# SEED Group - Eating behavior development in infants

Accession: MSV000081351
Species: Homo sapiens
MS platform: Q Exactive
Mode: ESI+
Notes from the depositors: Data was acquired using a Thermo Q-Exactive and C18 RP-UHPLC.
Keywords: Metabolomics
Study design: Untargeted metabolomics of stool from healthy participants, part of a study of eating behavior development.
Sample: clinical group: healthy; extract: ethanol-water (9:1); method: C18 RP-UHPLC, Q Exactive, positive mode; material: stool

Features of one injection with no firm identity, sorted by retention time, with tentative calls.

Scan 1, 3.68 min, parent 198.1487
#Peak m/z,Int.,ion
106.9919,5,
110.0600,3,
125.0024,10,
158.0027,6,
174.9848,14,
176.0132,3,
180.1381,100,C11H18NO+ loss of H2O
181.1415,6,
198.1486,2,C11H20NO2+ precursor
Annotation: Best ion formula, uncertain: C11H20NO2+.

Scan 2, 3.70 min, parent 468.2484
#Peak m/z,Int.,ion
84.0808,4,
89.0597,4,
110.0712,6,C5H8N3+
121.0886,2,
156.0767,6,C6H10N3O2+
225.1387,2,
271.1438,3,
285.1590,18,C17H21N2O2+
343.1651,18,C19H23N2O4+
344.1729,100,C19H24N2O4+•
345.1763,12,
447.9016,4,
468.2480,25,C26H34N3O5+ precursor
Annotation: Best ion formula, uncertain: C26H34N3O5+. This scan alone may not settle the call.

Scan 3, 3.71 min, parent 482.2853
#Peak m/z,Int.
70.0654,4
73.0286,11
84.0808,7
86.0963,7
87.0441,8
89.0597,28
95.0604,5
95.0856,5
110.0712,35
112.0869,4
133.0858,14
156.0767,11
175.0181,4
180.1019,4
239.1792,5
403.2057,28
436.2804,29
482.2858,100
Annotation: Mass differences fit CH2O2 to 436.2804. Fragments with one fitting formula: 95.0856 C7H11+, 95.0604 C5H7N2+, 89.0597 C4H9O2+, 87.0441 C4H7O2+, 86.0963 C5H12N+, 84.0808 C5H10N+, 73.0286 C3H5O2+, 70.0654 C4H8N+.

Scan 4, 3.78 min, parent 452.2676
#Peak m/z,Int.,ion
67.0545,41,C5H7+
81.0700,47,C6H9+
88.0393,24,C3H6NO2+
93.0698,27,C7H9+
95.0855,27,C7H11+
107.0855,20,C8H11+
109.1011,55,C8H13+
121.1011,29,
122.0269,70,C3H8NO2S+
123.1167,20,C9H15+
125.0960,27,C8H13O+
133.1010,20,
135.1167,23,C10H15+
139.1116,18,C9H15O+
173.1175,32,C9H17O3+
277.2156,100,C18H29O2+
295.2260,80,C18H31O3+
452.2659,19,C21H42NO7S+ precursor
Annotation: Ion C21H42NO7S+, likely [M+H]+ of C21H41NO7S; structure open.

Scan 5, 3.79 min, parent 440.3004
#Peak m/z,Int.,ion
89.0597,9,
157.1011,7,C12H13+
209.1323,10,C16H17+
223.1481,14,C17H19+
235.1480,7,C18H19+
249.1635,7,
250.1710,8,
285.1844,8,
315.2101,24,
333.2208,50,
334.2243,6,
351.2318,100,C24H31O2+ loss of H11NO4
352.2352,13,
369.2424,55,C24H33O3+ loss of H9NO3
370.2459,7,
387.2528,43,C24H35O4+ loss of 2 H2O + NH3
388.2571,6,
405.2633,16,C24H37O5+ loss of H2O + NH3
Annotation: Ion C24H42NO6+, likely [M+NH4]+ of C24H38O6; structure open. Class: Steroids and steroid derivatives.
Chance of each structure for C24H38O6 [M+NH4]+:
CC(CCC(=O)O)C1CCC2C3C(=O)C(O)C4CC(O)CCC4(C)C3CC(O)C12C (15%)
CC(CCC(=O)O)C1CCC2C3C(O)CC4CC(O)CCC4(C)C3C(=O)C(O)C12C (11%)
CC(CCC(=O)O)C1CCC2C3C(O)CC4CC(=O)C(O)CC4(C)C3CC(O)C12C (5%)
not listed (69%)

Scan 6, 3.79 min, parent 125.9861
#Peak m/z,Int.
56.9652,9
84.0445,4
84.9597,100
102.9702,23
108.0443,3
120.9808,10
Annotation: Reads as calcium adduct ion (CaC3H4NO2+).

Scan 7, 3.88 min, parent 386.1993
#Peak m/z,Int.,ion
79.0544,38,C6H7+
81.0700,64,C6H9+
85.0285,48,C4H5O2+
88.0393,73,C3H6NO2+
91.0542,58,C7H7+
93.0699,73,C7H9+
95.0855,50,C7H11+
105.0698,62,C8H9+
107.0855,46,C8H11+
119.0855,63,C9H11+
131.0855,52,C10H11+
132.0113,100,C4H6NO2S+
133.1010,53,
145.1011,57,C11H13+
147.0804,35,C10H11O+
169.1012,39,C13H13+
187.1480,57,C14H19+
192.0324,49,C6H10NO4S+
Annotation: Best ion formula, uncertain: C19H32NO5S+.
Chance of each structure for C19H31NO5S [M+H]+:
CC1CCCC=CC2CCCC2C(O)C(SCC(N)C(=O)O)CC(=O)O1 (in silico) (10%)
not listed (90%)

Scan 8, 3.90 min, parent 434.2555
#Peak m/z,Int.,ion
67.0545,26,C5H7+
81.0700,37,C6H9+
85.0284,34,C4H5O2+
93.0698,19,C7H9+
95.0855,35,C7H11+
107.0854,16,C8H11+
109.1011,21,C8H13+
121.1011,14,
122.0269,26,C3H8NO2S+
123.0552,14,
123.1167,13,C9H15+
124.0392,100,C6H6NO2+
147.1167,16,C11H15+
159.1017,18,C8H15O3+
244.1363,20,C12H22NO2S+
277.2156,30,C18H29O2+
398.2358,21,C21H36NO4S+ loss of 2 H2O
416.2469,37,C21H38NO5S+ loss of H2O
Annotation: Ion C21H40NO6S+, likely [M+H]+ of C21H39NO6S; structure open. This scan alone may not settle the call.

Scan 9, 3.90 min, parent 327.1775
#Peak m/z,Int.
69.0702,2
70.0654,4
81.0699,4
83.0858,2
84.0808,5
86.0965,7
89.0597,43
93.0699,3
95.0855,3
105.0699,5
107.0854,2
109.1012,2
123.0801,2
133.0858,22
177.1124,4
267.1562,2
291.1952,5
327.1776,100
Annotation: Fragments with one fitting formula: 109.1012 C8H13+, 107.0854 C8H11+, 105.0699 C8H9+, 95.0855 C7H11+, 93.0699 C7H9+, 89.0597 C4H9O2+, 86.0965 C5H12N+, 84.0808 C5H10N+, 83.0858 C6H11+, 81.0699 C6H9+, 70.0654 C4H8N+, 69.0702 C5H9+.

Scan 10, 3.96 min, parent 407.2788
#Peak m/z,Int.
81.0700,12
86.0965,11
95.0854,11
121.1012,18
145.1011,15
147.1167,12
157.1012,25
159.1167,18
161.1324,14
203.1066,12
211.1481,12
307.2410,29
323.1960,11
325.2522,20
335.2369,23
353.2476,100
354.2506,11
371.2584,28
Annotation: Mass differences fit 2 H2O to 371.2584, 3 H2O to 353.2476. Fragments with one fitting formula: 161.1324 C12H17+, 159.1167 C12H15+, 157.1012 C12H13+, 147.1167 C11H15+, 145.1011 C11H13+, 95.0854 C7H11+, 86.0965 C5H12N+, 81.0700 C6H9+.

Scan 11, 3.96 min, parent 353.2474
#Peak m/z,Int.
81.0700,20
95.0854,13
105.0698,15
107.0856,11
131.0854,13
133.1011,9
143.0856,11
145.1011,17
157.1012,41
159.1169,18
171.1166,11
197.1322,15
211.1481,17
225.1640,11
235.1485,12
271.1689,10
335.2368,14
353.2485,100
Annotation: Mass differences fit H2O to 335.2368. Fragments with one fitting formula: 171.1166 C13H15+, 159.1169 C12H15+, 157.1012 C12H13+, 145.1011 C11H13+, 143.0856 C11H11+, 131.0854 C10H11+, 107.0856 C8H11+, 105.0698 C8H9+, 95.0854 C7H11+, 81.0700 C6H9+.

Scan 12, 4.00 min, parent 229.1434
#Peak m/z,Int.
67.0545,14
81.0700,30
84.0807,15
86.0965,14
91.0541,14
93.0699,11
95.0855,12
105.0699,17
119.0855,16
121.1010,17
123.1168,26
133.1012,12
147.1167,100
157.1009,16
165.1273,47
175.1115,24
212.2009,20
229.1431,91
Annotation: Mass differences fit 3 H2O to 175.1115, CH2O2 + H2O to 165.1273. Fragments with one fitting formula: 123.1168 C9H15+, 95.0855 C7H11+, 93.0699 C7H9+, 86.0965 C5H12N+, 84.0807 C5H10N+, 81.0700 C6H9+, 67.0545 C5H7+.

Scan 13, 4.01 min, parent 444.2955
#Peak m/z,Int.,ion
57.0339,7,C3H5O+
60.0812,16,C3H10N+
71.0858,16,C5H11+
85.0285,25,C4H5O2+
95.0855,13,C7H11+
99.0804,21,C6H11O+
107.0855,8,C8H11+
109.0648,14,C7H9O+
121.1012,7,
123.0804,8,C8H11O+
144.1020,9,C7H14NO2+
151.0753,8,C9H11O2+
155.1069,7,C9H15O2+
223.1694,17,C14H23O2+
253.1069,23,
367.2114,8,C20H31O6+ loss of C3H11NO
426.2851,14,C23H40NO6+ loss of H2O
444.2958,100,C23H42NO7+ precursor
Annotation: A weak lead: CAR 16:2;O3, C23H41NO7, [M+H]+.

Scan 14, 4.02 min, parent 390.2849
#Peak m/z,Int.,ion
58.0655,3,
81.0700,3,
86.0601,23,
104.0706,100,
149.0233,6,C8H5O3+
204.1595,10,C10H22NO3+
276.1800,6,C13H26NO5+
390.2823,11,C20H40NO6+ precursor
Annotation: Best ion formula, uncertain: C20H40NO6+. This spectrum alone may not be enough to confirm it.

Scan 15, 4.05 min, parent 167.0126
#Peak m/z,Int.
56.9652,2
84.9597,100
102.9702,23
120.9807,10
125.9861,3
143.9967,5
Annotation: Reads as calcium adduct ion (CaC5H7N2O2+).

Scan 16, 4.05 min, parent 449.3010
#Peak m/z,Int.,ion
69.0702,6,C5H9+
81.0699,2,
84.0808,3,
85.0284,2,
86.0965,26,C5H12N+
89.0597,2,
109.1012,2,
110.0712,3,
130.0860,3,
132.1019,6,C6H14NO2+
140.1068,6,C8H14NO+
173.1171,3,
182.1536,2,
204.1382,39,C13H18NO+
222.1489,90,C13H20NO2+
223.1523,5,
293.2105,4,C18H29O3+
449.3011,100,C25H41N2O5+ precursor
Annotation: Best ion formula, uncertain: C25H41N2O5+.

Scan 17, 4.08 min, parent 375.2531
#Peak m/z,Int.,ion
81.0700,7,C6H9+
86.0965,7,
95.0856,6,C7H11+
107.0855,8,C8H11+
109.1012,8,C8H13+
110.0713,15,
119.0856,7,C9H11+
133.1011,6,
145.1011,8,C11H13+
147.1169,12,C11H15+
156.0769,48,
159.1170,7,C12H15+
161.1324,6,C12H17+
199.1327,12,C11H19O3+
219.1745,65,C15H23O+
220.1779,18,
255.2106,100,C19H27+
256.2139,7,
Annotation: Best ion formula, uncertain: C23H35O4+.
Chance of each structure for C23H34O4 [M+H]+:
androst-4-ene-3,17-diyl diacetate, CC(=O)OC1C=C2CCC3C(CCC4(C)C(OC(C)=O)CCC34)C2(C)CC1 (7%)
CC(=O)OC1=CCC2C3CCC4CC(OC(C)=O)CCC4(C)C3CCC12C (4%)
CC(=O)OC1CCC2(C)C3=CCC4(C)C(OC(C)=O)CCC4C3CCC2C1 (4%)
CC(=O)OC1CC2C3CCC4CC=CCC4(C)C3CCC2(C)C1OC(C)=O (3%)
not listed (82%)

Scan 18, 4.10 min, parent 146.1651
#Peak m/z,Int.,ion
58.0655,6,C3H8N+ loss of C4H12N2
72.0810,100,C4H10N+ (piece *CCCCN)
73.0843,2,
75.0919,8,C3H11N2+ loss of C4H9N
81.0336,2,
83.0493,3,
84.0808,9,
84.9597,9,
86.0965,7,C5H12N+ loss of C2H8N2
99.0440,4,
100.0756,2,
100.1120,3,
112.1120,28,
122.0190,2,
123.9643,11,
128.1069,5,
129.1385,14,C7H17N2+ loss of NH3
146.1651,12,C7H20N3+ precursor
Annotation: [M+H]+ of C7H19N3, probably spermidine, NCCCCNCCCN. Class: Organonitrogen compounds.
Chance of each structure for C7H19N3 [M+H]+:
spermidine, NCCCCNCCCN (80%)
not listed (20%)

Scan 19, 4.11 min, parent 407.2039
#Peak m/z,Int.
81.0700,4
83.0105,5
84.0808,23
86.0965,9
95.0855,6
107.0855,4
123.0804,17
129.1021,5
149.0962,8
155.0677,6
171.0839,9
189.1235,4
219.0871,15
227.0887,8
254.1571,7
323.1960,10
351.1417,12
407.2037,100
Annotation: Mass differences fit C4H8 to 351.1417. Fragments with one fitting formula: 149.0962 C10H13O+, 107.0855 C8H11+, 95.0855 C7H11+, 86.0965 C5H12N+, 84.0808 C5H10N+, 81.0700 C6H9+.

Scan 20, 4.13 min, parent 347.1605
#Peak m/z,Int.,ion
85.0285,44,C4H5O2+
86.0965,54,C5H12N+
93.0700,51,C7H9+
115.0390,54,C5H7O3+
136.0758,39,C8H10NO+
151.0756,38,C9H11O2+
174.0906,64,C11H12NO+
175.1060,43,
184.1113,74,C13H14N+
190.0861,38,C11H12NO2+
193.1166,44,
231.1130,60,C13H15N2O2+
250.1397,39,
255.1125,70,C15H15N2O2+ loss of C3H8O3
256.0959,49,C15H14NO3+ loss of C3H9NO2
259.1449,100,C15H19N2O2+ loss of C3H4O3
283.1072,71,C16H15N2O3+ loss of C2H8O2
329.1471,54,
Annotation: Best ion formula, uncertain: C18H23N2O5+.
Chance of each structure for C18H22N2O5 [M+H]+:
Cc1cc(C)c(NC(=O)C23CCC(C)(C(=O)O2)C3(C)C)c([N+](=O)[O-])c1 (14%)
not listed (86%)

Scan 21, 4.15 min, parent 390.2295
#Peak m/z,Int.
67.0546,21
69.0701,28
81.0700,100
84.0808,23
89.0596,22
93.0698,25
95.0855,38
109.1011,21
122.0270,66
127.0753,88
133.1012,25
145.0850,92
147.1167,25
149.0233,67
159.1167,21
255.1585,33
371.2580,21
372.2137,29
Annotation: Fragments with one fitting formula: 159.1167 C12H15+, 147.1167 C11H15+, 109.1011 C8H13+, 95.0855 C7H11+, 93.0698 C7H9+, 89.0596 C4H9O2+, 84.0808 C5H10N+, 81.0700 C6H9+, 69.0701 C5H9+, 67.0546 C5H7+. Formula candidates: C19H36NO5S+ (92% of fragment height).

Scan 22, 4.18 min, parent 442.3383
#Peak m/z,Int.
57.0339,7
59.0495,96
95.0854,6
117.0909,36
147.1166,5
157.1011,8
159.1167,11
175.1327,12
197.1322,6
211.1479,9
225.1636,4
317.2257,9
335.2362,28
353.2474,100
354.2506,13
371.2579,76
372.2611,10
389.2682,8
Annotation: Best ion formula, uncertain: C21H48NO8+. This scan alone may not settle the call. Some main peaks are unassigned, so the spectrum may be mixed.

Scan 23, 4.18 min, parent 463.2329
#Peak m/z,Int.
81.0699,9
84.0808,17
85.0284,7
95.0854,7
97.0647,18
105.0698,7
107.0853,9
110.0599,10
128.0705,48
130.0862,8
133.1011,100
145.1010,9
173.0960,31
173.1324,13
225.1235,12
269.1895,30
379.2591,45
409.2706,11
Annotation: Fragments with one fitting formula: 173.1324 C13H17+, 145.1010 C11H13+, 107.0853 C8H11+, 105.0698 C8H9+, 95.0854 C7H11+, 85.0284 C4H5O2+, 84.0808 C5H10N+, 81.0699 C6H9+.

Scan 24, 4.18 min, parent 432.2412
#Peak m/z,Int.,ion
67.0545,16,C5H7+
81.0699,18,C6H9+
83.0856,15,C6H11+
89.0597,42,
93.0698,14,C7H9+
95.0491,13,C6H7O+
95.0855,15,C7H11+
107.0854,15,C8H11+
109.1011,18,C8H13+
133.0859,24,
133.1011,13,
137.0961,28,C9H13O+
139.1117,23,C9H15O+
193.1219,17,C12H17O2+
211.1325,15,C12H19O3+
275.1997,30,C18H27O2+
293.2104,100,C18H29O3+
311.2211,14,C18H31O4+
Annotation: Best ion formula, uncertain: C21H38NO6S+.

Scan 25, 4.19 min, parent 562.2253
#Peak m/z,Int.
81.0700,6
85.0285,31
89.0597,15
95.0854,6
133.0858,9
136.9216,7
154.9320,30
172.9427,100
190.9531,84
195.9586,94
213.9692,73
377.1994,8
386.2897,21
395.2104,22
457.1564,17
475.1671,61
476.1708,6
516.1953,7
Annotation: Fragments with one fitting formula: 95.0854 C7H11+, 89.0597 C4H9O2+, 85.0285 C4H5O2+, 81.0700 C6H9+.
